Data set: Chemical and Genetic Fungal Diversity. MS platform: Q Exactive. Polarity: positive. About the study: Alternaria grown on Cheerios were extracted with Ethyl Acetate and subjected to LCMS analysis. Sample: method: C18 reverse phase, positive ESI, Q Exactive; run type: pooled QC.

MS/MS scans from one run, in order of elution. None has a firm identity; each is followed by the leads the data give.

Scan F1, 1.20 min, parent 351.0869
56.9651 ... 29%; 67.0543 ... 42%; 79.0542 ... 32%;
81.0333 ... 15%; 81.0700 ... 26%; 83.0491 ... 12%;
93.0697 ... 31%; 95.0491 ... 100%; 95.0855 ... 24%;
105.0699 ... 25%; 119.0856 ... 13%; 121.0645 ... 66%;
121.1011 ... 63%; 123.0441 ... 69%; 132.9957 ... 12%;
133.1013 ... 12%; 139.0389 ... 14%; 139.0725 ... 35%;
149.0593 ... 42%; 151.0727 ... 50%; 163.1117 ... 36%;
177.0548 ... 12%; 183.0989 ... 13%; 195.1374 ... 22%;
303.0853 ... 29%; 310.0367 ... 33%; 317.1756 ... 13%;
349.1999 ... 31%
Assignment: Low-mass fragments fit 139.0389 C7H7O3+, 133.1013 C10H13+, 123.0441 C7H7O2+, 121.1011 C9H13+, 119.0856 C9H11+, 105.0699 C8H9+, 95.0855 C7H11+, 93.0697 C7H9+, 81.0700 C6H9+, 79.0542 C6H7+, 67.0543 C5H7+. Ranked ion formulas (unconfirmed): C15H20NaO6S+ (score 0.09, explains 86%). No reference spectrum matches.

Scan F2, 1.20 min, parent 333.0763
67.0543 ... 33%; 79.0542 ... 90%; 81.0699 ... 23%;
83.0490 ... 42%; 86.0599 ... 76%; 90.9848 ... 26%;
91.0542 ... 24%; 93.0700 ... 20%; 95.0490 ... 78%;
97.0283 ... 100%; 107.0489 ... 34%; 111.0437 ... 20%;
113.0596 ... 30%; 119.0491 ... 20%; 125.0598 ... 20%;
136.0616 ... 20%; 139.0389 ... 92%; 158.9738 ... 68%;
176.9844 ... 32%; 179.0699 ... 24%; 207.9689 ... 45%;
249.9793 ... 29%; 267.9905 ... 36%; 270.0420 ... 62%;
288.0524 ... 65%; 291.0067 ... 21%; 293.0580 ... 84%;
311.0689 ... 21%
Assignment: Best ion formula, uncertain: C20H13O5+. The call may need more than this one scan.

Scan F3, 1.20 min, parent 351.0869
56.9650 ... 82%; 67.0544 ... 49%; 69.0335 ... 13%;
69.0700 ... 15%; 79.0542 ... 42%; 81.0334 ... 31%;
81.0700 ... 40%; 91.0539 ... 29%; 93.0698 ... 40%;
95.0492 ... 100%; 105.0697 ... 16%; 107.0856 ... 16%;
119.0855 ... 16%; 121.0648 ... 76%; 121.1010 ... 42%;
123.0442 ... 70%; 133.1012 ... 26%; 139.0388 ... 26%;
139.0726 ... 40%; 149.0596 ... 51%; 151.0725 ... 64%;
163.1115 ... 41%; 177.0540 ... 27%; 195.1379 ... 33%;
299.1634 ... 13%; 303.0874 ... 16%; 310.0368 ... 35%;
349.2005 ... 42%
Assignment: Low-mass fragments fit 133.1012 C10H13+, 123.0442 C7H7O2+, 121.1010 C9H13+, 121.0648 C8H9O+, 119.0855 C9H11+, 107.0856 C8H11+, 105.0697 C8H9+, 95.0492 C6H7O+, 93.0698 C7H9+, 91.0539 C7H7+, 81.0700 C6H9+, 79.0542 C6H7+, 69.0700 C5H9+, 67.0544 C5H7+. Commonly read as 91.0539 (benzyl or tropylium), though other structures fit. Formula: undetermined. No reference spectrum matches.

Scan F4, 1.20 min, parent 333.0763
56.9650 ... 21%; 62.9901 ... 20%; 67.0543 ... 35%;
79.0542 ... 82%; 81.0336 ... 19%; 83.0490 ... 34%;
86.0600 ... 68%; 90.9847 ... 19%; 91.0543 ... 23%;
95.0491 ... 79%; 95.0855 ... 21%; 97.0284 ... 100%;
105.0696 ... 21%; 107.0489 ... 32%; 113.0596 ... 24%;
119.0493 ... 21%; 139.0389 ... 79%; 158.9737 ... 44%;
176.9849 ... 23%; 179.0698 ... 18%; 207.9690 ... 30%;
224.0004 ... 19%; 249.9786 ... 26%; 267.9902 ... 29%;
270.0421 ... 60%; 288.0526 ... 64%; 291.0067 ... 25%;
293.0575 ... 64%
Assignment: Best ion formula, uncertain: C20H13O5+. The call may need more than this one scan.

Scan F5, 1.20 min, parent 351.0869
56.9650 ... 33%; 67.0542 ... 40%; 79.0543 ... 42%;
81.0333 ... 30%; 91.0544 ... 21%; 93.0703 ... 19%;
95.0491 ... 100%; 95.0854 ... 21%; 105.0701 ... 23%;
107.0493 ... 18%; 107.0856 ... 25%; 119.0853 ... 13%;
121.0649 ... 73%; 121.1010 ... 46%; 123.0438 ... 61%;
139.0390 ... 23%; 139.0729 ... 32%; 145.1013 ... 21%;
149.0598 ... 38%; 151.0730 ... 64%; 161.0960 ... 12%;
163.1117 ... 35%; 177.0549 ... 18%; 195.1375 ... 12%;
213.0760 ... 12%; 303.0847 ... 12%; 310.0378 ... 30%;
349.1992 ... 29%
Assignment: Mass differences fit CH4S to 303.0847. Low-mass fragments fit 145.1013 C11H13+, 139.0390 C7H7O3+, 121.1010 C9H13+, 121.0649 C8H9O+, 119.0853 C9H11+, 107.0856 C8H11+, 107.0493 C7H7O+, 105.0701 C8H9+, 95.0854 C7H11+, 93.0703 C7H9+, 91.0544 C7H7+, 79.0543 C6H7+, 67.0542 C5H7+. Commonly read as 91.0544 (benzyl or tropylium), though other structures fit. Ranked ion formulas (unconfirmed): C15H20NaO6S+ (score 0.09, explains 86%). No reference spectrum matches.

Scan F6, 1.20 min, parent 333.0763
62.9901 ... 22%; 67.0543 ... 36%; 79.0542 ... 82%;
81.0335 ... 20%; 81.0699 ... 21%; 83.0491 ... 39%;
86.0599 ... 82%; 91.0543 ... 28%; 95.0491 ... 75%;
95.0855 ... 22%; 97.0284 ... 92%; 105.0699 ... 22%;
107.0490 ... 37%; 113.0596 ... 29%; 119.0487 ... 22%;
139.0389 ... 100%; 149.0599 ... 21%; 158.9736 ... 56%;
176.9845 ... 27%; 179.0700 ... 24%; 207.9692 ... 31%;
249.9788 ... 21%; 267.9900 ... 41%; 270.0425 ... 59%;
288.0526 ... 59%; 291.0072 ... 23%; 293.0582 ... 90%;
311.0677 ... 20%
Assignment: Best ion formula, uncertain: C20H13O5+. The call may need more than this one scan.

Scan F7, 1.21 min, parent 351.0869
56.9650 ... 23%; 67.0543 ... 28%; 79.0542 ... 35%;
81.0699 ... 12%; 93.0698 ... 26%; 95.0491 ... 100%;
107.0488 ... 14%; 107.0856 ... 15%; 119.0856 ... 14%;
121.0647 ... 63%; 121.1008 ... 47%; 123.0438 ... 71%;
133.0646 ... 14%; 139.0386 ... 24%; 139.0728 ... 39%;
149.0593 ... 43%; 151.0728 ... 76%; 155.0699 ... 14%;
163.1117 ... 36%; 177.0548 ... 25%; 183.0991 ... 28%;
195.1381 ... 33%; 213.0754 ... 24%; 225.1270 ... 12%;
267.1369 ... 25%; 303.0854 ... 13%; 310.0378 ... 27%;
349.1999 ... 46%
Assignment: Low-mass fragments fit 121.1008 C9H13+, 119.0856 C9H11+, 107.0856 C8H11+, 93.0698 C7H9+, 81.0699 C6H9+, 79.0542 C6H7+, 67.0543 C5H7+. Ranked ion formulas (unconfirmed): C15H20NaO6S+ (score 0.08, explains 82%). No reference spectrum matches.

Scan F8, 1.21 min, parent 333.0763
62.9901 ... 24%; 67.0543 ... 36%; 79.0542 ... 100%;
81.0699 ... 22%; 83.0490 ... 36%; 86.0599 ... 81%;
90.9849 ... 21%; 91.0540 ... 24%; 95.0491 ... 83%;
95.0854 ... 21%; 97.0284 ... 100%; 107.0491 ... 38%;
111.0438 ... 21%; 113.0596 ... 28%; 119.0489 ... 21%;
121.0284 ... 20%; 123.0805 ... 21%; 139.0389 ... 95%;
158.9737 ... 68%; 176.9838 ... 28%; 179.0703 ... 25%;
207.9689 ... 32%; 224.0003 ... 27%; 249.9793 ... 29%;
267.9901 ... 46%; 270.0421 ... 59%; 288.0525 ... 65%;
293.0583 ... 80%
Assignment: Best ion formula, uncertain: C20H13O5+. The call may need more than this one scan.

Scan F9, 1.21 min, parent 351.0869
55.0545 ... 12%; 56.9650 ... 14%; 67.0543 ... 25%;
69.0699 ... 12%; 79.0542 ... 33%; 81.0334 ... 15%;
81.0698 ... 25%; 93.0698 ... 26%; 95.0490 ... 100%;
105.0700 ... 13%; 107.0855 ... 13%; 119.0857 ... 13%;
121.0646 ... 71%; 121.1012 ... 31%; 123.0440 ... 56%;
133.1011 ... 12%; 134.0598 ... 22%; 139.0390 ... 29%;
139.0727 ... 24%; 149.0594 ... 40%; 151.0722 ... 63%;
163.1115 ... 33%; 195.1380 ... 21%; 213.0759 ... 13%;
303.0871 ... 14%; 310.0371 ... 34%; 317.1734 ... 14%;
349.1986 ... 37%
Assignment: Low-mass fragments fit 139.0390 C7H7O3+, 133.1011 C10H13+, 121.1012 C9H13+, 119.0857 C9H11+, 107.0855 C8H11+, 105.0700 C8H9+, 93.0698 C7H9+, 81.0698 C6H9+, 79.0542 C6H7+, 69.0699 C5H9+, 67.0543 C5H7+, 55.0545 C4H7+. Ranked ion formulas (unconfirmed): C15H20NaO6S+ (score 0.11, explains 82%). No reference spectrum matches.

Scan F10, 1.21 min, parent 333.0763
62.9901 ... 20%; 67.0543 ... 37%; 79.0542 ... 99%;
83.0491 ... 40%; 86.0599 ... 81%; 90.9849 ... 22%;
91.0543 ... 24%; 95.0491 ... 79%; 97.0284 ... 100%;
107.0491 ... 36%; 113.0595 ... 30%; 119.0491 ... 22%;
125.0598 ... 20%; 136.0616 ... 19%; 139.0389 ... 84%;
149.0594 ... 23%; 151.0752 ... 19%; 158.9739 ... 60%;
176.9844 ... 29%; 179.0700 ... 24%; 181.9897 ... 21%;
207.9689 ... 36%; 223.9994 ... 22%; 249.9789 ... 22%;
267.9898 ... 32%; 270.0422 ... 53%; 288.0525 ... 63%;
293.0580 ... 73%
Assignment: Best ion formula, uncertain: C20H13O5+. The call may need more than this one scan.

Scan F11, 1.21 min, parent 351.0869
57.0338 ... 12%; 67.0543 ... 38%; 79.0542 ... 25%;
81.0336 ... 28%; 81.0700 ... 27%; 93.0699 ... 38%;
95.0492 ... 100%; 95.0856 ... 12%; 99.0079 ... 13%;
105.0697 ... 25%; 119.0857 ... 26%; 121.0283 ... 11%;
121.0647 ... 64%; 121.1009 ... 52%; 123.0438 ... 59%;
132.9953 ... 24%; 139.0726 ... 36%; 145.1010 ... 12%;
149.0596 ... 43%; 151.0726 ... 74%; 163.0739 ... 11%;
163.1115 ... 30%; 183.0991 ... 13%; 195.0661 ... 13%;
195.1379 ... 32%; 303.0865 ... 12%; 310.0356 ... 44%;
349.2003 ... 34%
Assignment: Low-mass fragments fit 145.1010 C11H13+, 121.1009 C9H13+, 119.0857 C9H11+, 105.0697 C8H9+, 99.0079 C4H3O3+, 95.0856 C7H11+, 95.0492 C6H7O+, 93.0699 C7H9+, 81.0700 C6H9+, 81.0336 C5H5O+, 79.0542 C6H7+, 67.0543 C5H7+, 57.0338 C3H5O+. Ranked ion formulas (unconfirmed): C15H20NaO6S+ (score 0.09, explains 90%). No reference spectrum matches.

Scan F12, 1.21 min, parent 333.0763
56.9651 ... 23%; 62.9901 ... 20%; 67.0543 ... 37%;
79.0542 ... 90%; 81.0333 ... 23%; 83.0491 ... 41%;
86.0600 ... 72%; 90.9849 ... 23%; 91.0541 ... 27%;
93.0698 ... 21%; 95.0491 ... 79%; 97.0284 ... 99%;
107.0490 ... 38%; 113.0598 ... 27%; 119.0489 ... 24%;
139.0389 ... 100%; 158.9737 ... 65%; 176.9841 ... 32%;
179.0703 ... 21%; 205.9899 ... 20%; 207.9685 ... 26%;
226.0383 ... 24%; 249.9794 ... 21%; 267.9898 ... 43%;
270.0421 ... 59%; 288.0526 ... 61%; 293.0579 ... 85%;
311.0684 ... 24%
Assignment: Best ion formula, uncertain: C20H13O5+. The call may need more than this one scan.

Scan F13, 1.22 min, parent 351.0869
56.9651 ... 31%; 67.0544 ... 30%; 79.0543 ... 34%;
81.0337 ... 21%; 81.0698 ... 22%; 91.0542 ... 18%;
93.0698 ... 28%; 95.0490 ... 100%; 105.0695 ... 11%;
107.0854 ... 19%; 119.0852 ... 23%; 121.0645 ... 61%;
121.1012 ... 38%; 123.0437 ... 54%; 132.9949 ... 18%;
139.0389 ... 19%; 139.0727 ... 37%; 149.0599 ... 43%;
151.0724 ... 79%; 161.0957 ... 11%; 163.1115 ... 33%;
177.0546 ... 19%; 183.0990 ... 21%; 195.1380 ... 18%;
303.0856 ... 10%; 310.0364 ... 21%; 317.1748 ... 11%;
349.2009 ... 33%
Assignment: Low-mass fragments fit 121.1012 C9H13+, 119.0852 C9H11+, 107.0854 C8H11+, 105.0695 C8H9+, 93.0698 C7H9+, 91.0542 C7H7+, 81.0698 C6H9+, 81.0337 C5H5O+, 79.0543 C6H7+, 67.0544 C5H7+. Commonly read as 91.0542 (benzyl or tropylium), though other structures fit. Ranked ion formulas (unconfirmed): C15H20NaO6S+ (score 0.09, explains 87%). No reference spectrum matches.

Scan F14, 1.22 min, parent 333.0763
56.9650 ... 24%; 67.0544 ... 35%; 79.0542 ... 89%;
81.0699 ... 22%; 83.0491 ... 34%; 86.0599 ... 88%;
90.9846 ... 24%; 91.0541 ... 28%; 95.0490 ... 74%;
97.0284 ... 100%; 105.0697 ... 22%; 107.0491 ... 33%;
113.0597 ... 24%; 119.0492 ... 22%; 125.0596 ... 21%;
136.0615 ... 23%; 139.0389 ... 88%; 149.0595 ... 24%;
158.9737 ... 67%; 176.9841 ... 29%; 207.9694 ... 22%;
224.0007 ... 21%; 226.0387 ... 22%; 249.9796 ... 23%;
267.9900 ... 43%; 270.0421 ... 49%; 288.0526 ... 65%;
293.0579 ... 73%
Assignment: Best ion formula, uncertain: C20H13O5+. The call may need more than this one scan.

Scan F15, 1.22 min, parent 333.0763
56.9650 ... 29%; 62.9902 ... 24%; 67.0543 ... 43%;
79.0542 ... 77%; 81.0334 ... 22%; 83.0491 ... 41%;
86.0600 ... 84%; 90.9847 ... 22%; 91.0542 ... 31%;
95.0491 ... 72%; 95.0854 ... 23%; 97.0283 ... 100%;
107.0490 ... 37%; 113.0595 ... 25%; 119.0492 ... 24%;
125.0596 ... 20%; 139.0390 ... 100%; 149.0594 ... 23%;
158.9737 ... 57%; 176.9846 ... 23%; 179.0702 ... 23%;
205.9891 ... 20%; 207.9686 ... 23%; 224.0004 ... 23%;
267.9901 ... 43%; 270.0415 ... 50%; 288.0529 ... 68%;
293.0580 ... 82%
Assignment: Best ion formula, uncertain: C20H13O5+. The call may need more than this one scan.

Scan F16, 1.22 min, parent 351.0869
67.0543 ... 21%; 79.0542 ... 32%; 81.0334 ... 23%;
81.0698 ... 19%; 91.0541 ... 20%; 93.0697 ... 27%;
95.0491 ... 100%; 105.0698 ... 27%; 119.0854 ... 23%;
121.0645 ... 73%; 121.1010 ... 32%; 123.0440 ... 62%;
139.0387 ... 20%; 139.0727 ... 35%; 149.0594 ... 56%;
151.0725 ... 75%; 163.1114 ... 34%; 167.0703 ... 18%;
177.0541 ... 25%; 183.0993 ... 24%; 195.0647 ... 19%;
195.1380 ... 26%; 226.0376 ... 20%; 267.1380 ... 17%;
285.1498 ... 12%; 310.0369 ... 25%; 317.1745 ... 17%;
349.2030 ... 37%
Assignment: Low-mass fragments fit 121.1010 C9H13+, 119.0854 C9H11+, 105.0698 C8H9+, 93.0697 C7H9+, 91.0541 C7H7+, 81.0698 C6H9+, 79.0542 C6H7+, 67.0543 C5H7+. Commonly read as 91.0541 (benzyl or tropylium), though other structures fit. Ranked ion formulas (unconfirmed): C15H20NaO6S+ (score 0.11, explains 87%). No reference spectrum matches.

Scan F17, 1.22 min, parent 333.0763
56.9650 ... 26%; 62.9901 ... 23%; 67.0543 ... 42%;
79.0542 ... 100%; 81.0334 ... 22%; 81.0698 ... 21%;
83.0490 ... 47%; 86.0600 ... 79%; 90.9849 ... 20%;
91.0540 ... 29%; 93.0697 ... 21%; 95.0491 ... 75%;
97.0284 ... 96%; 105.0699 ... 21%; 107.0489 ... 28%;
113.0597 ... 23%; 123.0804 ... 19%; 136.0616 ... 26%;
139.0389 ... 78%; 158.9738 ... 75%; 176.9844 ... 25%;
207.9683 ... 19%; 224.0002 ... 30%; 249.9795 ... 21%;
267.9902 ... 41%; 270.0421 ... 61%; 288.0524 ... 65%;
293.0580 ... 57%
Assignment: Best ion formula, uncertain: C20H13O5+. The call may need more than this one scan.

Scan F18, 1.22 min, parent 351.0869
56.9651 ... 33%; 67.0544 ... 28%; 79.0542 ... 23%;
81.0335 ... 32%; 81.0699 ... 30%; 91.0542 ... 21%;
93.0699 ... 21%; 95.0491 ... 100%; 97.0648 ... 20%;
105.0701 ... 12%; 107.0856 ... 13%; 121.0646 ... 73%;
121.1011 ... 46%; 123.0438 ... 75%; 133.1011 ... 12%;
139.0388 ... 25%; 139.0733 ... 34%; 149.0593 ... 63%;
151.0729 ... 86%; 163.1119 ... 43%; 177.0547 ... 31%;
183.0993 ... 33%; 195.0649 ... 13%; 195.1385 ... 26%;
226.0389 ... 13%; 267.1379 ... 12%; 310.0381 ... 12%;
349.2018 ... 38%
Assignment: Low-mass fragments fit 133.1011 C10H13+, 121.1011 C9H13+, 107.0856 C8H11+, 105.0701 C8H9+, 93.0699 C7H9+, 91.0542 C7H7+, 81.0699 C6H9+, 79.0542 C6H7+, 67.0544 C5H7+. Commonly read as 91.0542 (benzyl or tropylium), though other structures fit. Ranked ion formulas (unconfirmed): C15H20NaO6S+ (score 0.09, explains 91%). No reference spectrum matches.

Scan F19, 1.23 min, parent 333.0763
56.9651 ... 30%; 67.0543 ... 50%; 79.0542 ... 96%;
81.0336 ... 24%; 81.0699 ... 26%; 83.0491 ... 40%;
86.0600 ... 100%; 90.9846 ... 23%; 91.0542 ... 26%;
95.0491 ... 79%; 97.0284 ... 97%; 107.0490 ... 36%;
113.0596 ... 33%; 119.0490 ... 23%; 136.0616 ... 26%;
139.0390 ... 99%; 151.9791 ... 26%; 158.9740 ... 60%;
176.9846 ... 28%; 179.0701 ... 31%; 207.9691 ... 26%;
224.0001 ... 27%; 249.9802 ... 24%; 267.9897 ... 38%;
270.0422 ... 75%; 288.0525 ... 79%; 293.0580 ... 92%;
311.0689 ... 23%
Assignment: Best ion formula, uncertain: C20H13O5+. The call may need more than this one scan.
